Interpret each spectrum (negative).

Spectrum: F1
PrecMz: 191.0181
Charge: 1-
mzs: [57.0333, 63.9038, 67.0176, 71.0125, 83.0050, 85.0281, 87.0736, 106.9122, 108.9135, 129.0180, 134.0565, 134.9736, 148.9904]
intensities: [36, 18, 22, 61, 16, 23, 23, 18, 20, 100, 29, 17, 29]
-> Composition C6H7O7-; not identified further. A better scan would help confirm this. Eluted at 6.9 min.

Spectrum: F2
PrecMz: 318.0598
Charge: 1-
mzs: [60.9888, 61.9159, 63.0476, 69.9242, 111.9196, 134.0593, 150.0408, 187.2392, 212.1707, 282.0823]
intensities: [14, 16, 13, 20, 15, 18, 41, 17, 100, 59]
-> Ion formula probably C10H13ClN5O5-. Much of the strong signal is not assigned to this ion. Eluted at 9.0 min.

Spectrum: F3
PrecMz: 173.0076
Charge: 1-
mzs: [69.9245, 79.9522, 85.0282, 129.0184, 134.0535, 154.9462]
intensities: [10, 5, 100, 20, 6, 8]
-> Precursor loses CO2 to 129.0184. Composition C6H5O6-; not identified further. A better scan would help confirm this. Eluted at 13.2 min.

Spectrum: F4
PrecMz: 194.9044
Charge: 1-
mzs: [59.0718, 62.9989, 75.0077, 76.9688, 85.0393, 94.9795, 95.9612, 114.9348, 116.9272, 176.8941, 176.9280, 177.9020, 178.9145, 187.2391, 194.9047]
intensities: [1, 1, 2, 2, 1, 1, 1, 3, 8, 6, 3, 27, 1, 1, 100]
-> Likely inorganic or metal-containing ion. Confidence 0.80. Eluted at 14.5 min.

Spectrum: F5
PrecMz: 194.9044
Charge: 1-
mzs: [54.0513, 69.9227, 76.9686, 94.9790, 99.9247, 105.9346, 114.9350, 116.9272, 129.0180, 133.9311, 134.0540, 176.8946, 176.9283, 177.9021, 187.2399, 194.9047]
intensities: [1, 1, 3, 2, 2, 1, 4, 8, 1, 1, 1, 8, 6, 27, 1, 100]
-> Likely inorganic or metal-containing ion. Confidence 0.80. Eluted at 18.9 min.

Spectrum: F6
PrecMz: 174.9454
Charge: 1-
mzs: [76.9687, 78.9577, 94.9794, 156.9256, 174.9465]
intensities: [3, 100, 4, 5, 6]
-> Likely inorganic or metal-containing ion. Confidence 0.80. Eluted at 12.8 min.

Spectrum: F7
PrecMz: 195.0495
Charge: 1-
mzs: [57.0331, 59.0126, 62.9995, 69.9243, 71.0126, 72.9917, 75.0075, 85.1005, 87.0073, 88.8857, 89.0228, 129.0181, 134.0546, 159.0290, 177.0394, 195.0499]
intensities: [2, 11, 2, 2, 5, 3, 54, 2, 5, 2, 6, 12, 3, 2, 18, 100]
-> Precursor loses H2O to 177.0394. Ion formula probably C6H11O7-. The call may need more than this one scan. Eluted at 9.7 min.

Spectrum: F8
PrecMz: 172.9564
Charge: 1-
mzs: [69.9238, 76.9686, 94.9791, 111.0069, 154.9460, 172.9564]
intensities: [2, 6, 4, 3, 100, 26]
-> Likely inorganic or metal-containing ion. Confidence 0.80. Eluted at 15.0 min.

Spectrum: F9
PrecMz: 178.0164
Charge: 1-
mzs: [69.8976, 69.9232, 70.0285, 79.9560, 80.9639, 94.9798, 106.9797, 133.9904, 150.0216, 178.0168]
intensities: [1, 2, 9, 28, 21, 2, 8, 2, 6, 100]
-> Precursor loses CO to 150.0216. Ion C5H8NO4S-, likely [M-H]- of C5H9NO4S; structure open. Eluted at 6.2 min.

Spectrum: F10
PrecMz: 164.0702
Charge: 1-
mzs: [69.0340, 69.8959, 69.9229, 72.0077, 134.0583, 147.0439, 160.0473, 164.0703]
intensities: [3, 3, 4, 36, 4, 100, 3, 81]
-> Precursor loses NH3 to 147.0439. Composition C9H10NO2-; not identified further. A better scan would help confirm this. Eluted at 7.3 min.

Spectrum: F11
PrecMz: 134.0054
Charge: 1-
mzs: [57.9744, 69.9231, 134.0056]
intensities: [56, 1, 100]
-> Likely inorganic or metal-containing ion. Confidence 0.65. Eluted at 3.5 min.

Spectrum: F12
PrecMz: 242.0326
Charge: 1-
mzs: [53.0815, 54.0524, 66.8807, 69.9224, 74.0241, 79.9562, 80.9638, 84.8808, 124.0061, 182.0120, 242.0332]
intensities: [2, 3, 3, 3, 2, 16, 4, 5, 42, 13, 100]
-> Precursor loses C2H4O2 to 182.0120. Ion formula probably C6H12NO7S-. Eluted at 9.3 min.

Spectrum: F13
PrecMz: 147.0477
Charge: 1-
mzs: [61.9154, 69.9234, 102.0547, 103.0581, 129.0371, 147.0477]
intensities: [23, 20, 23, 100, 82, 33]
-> Precursor loses H2O to 129.0371, CO2 to 103.0581. Ion C6H11O2S-, likely [M-H]- of C6H12O2S; structure open. A better scan would help confirm this. Confidence 0.91. Eluted at 11.4 min.
Ranked candidates for C6H12O2S [M-H]-: 6-sulfanylhexanoic acid, O=C(O)CCCCCS (0.34); 3-methyl-5-sulfanylpentanoic acid, CC(CCS)CC(=O)O (0.13); 2-methyl-5-sulfanylpentanoic acid, CC(CCCS)C(=O)O (0.04); other (0.49)

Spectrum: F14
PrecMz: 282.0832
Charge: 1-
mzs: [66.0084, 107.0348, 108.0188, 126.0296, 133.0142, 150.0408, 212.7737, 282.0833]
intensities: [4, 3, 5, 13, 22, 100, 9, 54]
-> Ion formula probably C10H12N5O5-. The call may need more than this one scan. Confidence 0.81. Eluted at 9.0 min.
Ranked candidates for C10H13N5O5 [M-H]-: Guanosine, Nc1nc2c(ncn2C2OC(CO)C(O)C2O)c(=O)[nH]1 (0.23); Nc1nc2c(ncn2C2(O)COC(CO)C2O)c(=O)[nH]1 (0.04); O=c1[nH]c(NC2OC(CO)C(O)C2O)nc2nc[nH]c12 (0.03); other (0.70)

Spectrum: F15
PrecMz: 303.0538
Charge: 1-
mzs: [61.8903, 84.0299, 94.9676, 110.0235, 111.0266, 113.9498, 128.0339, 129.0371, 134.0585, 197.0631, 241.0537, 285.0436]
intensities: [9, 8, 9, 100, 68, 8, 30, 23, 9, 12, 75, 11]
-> Precursor loses H2O to 285.0436. Composition C11H12NO9-; not identified further. What was isolated is the M+1 isotope of that ion. Eluted at 15.6 min.

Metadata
Source: Mus musculus
Acquired on: Thermo Q Exactive Orbitrap
Sample metadata: time: postnatal day 17; health: oxygen-induced retinopathy; treatment: vehicle (PBS); strain: C57BL/6J; material: retina; chromatography: HILIC; SeQuant ZIC-pHILIC (150 x 2.1mm, 5um)
Data set: Exogenous L-serine supply protects against retinopathy of prematurity in a murine model
